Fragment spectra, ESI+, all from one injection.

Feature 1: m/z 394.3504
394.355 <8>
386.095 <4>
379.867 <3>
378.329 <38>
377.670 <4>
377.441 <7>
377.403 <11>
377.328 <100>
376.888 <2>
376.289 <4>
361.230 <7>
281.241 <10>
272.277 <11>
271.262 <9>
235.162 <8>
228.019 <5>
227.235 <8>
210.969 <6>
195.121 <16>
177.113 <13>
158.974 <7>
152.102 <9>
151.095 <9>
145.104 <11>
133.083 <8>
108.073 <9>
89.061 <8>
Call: Likely formula C21H44O5 ([M+NH4]+, ion C21H48NO5+). Class: Organooxygen compounds. A better scan would help confirm this. Confidence 0.92. Elutes at 422 s.
Peak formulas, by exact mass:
- 394.355 C21H48NO5+ precursor
- 377.328 C21H45O5+ (NH3 lost)
- 195.121 C8H19O5+
- 151.095 C6H15O4+
Candidates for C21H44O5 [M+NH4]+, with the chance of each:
- 2-[2-[2-(2-tridecoxyethoxy)ethoxy]ethoxy]ethanol, CCCCCCCCCCCCCOCCOCCOCCOCCO: 0.21
- 2-[2-[2-[2-(11-methyldodecoxy)ethoxy]ethoxy]ethoxy]ethanol, CC(C)CCCCCCCCCCOCCOCCOCCOCCO: 0.09
- CCCCCCCCCC(C)CCOCCOCCOCCOCCO (in silico): 0.03
- not listed: 0.67

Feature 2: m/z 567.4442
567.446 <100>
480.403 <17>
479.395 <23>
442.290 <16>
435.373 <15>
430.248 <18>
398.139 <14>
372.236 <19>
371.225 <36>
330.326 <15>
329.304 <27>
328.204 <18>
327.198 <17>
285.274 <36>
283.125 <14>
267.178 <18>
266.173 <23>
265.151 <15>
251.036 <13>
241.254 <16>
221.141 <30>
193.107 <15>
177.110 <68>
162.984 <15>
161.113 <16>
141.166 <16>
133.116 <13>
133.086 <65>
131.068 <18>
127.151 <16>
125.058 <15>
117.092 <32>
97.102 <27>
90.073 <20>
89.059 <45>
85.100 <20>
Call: Tentative composition C30H63O9+. Elutes at 439 s.

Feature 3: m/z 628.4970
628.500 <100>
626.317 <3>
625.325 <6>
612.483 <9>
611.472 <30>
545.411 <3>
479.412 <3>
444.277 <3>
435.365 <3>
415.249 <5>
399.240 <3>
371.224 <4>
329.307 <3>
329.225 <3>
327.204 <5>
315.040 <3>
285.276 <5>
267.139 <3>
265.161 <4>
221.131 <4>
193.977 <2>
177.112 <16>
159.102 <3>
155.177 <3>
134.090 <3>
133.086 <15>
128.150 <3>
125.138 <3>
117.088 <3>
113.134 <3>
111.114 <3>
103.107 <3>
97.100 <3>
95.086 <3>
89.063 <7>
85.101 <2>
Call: [M+NH4]+ of C32H66O10; probably CCCCCCCCCCCCCCOCCOCCOCCOCCOCCOCCOCCOCCOCCO or a near isomer. Confidence 0.71. Elutes at 436 s.
Peak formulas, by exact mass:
- 628.500 C32H70NO10+ precursor
- 611.472 C32H67O10+ (NH3 lost)
- 479.412 C30H55O4+
- 444.277 C19H42NO10+
- 435.365 C24H51O6+
- 371.224 C16H35O9+
- 329.307 C20H41O3+
- 327.204 C14H31O8+
- 285.276 C18H37O2+
- 265.161 C19H21O+
- 221.131 C17H17+
- 177.112 C8H17O4+
- 159.102 C8H15O3+
- 133.086 C6H13O3+
- 113.134 C8H17+
- 97.100 C7H13+
- 95.086 C7H11+
- 85.101 C6H13+
Candidates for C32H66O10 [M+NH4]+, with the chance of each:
- CCCCCCCCCCCCCCOCCOCCOCCOCCOCCOCCOCCOCCOCCO: 0.71
- not listed: 0.29

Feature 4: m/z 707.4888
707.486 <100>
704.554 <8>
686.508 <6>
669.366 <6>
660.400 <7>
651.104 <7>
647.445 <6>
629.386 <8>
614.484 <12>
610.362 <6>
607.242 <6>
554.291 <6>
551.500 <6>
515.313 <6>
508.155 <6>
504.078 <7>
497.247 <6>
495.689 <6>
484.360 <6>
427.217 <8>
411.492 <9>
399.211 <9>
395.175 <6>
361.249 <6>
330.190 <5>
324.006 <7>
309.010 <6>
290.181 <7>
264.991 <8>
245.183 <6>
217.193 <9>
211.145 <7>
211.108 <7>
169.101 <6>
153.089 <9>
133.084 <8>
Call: Tentative composition C35H72NaO12+. Another ion of the same compound would help confirm this. Elutes at 416 s.

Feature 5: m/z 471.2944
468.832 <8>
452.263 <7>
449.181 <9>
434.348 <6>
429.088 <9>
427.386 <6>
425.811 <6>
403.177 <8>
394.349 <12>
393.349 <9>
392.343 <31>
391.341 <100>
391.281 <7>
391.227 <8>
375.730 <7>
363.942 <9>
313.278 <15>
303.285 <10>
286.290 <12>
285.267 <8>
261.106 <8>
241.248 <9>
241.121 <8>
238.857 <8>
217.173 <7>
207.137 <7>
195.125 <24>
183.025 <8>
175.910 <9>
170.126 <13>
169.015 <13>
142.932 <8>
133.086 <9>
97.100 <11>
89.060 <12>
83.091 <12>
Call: Neutral losses: SO3 to 391.341. Fragments with one fitting formula: 97.100 C7H13+, 89.060 C4H9O2+. Elutes at 433 s.

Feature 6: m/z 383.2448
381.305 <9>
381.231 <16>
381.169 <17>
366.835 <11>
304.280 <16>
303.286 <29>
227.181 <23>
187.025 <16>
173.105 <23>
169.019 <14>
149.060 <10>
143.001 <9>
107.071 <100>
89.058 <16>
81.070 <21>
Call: Tentative composition C18H39O6S+. A better scan would help confirm this. Elutes at 422 s.

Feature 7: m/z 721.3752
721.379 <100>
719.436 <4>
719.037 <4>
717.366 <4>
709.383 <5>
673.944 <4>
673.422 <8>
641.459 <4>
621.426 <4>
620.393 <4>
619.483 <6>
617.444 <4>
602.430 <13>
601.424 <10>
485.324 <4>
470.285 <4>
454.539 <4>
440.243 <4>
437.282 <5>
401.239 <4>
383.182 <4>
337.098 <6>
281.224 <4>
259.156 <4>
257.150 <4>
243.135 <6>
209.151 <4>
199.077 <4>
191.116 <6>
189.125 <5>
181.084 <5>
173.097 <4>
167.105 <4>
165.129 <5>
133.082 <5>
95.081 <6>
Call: Unassigned. Elutes at 416 s.

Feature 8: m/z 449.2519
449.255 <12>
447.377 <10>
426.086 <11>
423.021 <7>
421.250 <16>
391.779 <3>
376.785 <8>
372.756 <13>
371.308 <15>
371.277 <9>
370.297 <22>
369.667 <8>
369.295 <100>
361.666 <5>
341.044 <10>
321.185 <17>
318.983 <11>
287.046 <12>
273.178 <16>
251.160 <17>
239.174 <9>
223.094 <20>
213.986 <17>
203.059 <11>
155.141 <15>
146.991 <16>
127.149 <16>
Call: [M+Na]+ of C20H42O7S; probably 2-[2-(2-tetradecoxyethoxy)ethoxy]ethyl hydrogen sulfate, CCCCCCCCCCCCCCOCCOCCOCCOS(=O)(=O)O or a near isomer. A better scan would help confirm this. Confidence 0.73. Elutes at 433 s.
Peak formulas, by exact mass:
- 449.255 C20H42NaO7S+ precursor
- 371.277 C19H40NaO5+ (CH2O2S lost)
- 369.295 C20H42NaO4+ (SO3 lost)
- 127.149 C9H19+
Candidates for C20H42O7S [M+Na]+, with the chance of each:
- 2-[2-(2-tetradecoxyethoxy)ethoxy]ethyl hydrogen sulfate, CCCCCCCCCCCCCCOCCOCCOCCOS(=O)(=O)O: 0.73
- not listed: 0.27

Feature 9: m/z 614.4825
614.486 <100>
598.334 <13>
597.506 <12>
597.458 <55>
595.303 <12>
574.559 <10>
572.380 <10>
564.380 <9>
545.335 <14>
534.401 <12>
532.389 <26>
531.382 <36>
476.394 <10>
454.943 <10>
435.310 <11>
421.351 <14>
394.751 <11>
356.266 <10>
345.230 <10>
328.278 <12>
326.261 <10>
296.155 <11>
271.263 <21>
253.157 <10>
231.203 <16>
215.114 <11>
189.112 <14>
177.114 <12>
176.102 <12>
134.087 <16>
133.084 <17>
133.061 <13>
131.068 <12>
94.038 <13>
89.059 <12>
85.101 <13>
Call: Composition C31H68NO10+; not identified further. A better scan would help confirm this. Elutes at 416 s.

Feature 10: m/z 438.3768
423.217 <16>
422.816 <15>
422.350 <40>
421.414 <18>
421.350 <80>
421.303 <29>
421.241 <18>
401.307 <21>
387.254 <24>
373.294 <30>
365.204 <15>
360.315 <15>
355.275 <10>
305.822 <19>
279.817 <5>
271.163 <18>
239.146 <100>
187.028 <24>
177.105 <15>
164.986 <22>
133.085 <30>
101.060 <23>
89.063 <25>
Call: Tentative composition C23H52NO6+. Another ion of the same compound would help confirm this. Much of the strong signal is not assigned to this ion. Elutes at 415 s.

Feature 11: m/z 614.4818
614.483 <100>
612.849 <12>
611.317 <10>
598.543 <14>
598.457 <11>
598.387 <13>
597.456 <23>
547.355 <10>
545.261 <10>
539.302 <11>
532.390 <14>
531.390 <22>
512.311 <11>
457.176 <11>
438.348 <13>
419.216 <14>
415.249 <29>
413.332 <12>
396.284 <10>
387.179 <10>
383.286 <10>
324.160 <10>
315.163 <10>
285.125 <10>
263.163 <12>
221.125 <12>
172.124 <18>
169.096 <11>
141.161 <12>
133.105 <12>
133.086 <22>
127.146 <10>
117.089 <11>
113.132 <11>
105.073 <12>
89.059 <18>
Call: Composition C31H68NO10+; not identified further. A better scan would help confirm this. Elutes at 417 s.

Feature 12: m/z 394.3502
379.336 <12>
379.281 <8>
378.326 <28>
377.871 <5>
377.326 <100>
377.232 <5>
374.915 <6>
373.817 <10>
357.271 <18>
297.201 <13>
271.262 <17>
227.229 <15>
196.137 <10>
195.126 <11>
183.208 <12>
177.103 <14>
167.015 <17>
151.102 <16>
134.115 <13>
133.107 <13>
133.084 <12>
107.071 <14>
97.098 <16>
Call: Composition C21H48NO5+; not identified further. A better scan would help confirm this. Much of the strong signal is not assigned to this ion. Elutes at 421 s.

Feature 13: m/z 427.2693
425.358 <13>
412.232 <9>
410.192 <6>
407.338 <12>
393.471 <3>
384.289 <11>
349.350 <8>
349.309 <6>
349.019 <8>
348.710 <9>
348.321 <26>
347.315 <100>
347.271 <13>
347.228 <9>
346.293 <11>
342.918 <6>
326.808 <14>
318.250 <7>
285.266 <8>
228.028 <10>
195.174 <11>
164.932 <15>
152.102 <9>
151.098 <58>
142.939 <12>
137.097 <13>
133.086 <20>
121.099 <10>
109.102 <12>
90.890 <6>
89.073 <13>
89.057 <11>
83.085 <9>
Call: Tentatively 2-[2-(2-tetradecoxyethoxy)ethoxy]ethyl hydrogen sulfate, CCCCCCCCCCCCCCOCCOCCOCCOS(=O)(=O)O or a related isomer (C20H42O7S, [M+H]+). A better scan would help confirm this. Confidence 0.56. Elutes at 427 s.
Peak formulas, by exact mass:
- 347.315 C20H43O4+ (SO3 lost)
- 347.228 C18H35O4S+ (C2H8O3 lost)
- 195.174 C13H23O+
- 151.098 C6H15O4+
- 137.097 C9H13O+
- 133.086 C6H13O3+
- 109.102 C8H13+
- 83.085 C6H11+
Candidates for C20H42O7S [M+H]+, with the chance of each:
- 2-[2-(2-tetradecoxyethoxy)ethoxy]ethyl hydrogen sulfate, CCCCCCCCCCCCCCOCCOCCOCCOS(=O)(=O)O: 0.56
- not listed: 0.44

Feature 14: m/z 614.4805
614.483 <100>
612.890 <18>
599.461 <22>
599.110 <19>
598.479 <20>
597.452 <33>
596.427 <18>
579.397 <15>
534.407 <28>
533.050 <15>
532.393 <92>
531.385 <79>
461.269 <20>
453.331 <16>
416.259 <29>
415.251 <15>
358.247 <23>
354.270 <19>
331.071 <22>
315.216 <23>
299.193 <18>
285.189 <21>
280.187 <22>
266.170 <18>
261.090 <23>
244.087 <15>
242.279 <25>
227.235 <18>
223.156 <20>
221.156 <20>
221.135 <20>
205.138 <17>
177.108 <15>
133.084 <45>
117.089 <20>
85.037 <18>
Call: Tentative composition C31H68NO10+. A better scan would help confirm this. Elutes at 412 s.

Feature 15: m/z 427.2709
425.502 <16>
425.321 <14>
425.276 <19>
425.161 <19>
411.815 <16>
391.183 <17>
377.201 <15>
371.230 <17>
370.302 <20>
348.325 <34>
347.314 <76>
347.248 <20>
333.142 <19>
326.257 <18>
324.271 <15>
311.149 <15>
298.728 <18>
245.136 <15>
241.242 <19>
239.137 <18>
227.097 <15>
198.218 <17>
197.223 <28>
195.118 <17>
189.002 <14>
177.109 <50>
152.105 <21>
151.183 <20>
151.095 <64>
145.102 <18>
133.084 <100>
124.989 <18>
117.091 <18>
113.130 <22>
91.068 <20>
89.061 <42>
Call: Tentative composition C20H43O7S+. Much of the strong signal is not assigned to this ion. Elutes at 430 s.

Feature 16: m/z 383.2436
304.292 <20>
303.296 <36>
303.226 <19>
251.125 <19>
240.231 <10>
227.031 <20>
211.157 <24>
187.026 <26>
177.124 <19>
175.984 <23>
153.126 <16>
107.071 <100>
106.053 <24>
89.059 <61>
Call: Tentative composition C18H39O6S+. A better scan would help confirm this. Elutes at 419 s.

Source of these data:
Source: Homo sapiens
Acquired on: maXis
Preparation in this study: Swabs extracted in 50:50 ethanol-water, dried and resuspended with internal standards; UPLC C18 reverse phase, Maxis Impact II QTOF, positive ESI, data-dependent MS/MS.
Clinical group: healthy
Time: Week 3
Material: skin swab, armpit
Method: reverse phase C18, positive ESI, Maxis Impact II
Study: Lululemon clothes study
Tags: clothes, beauty
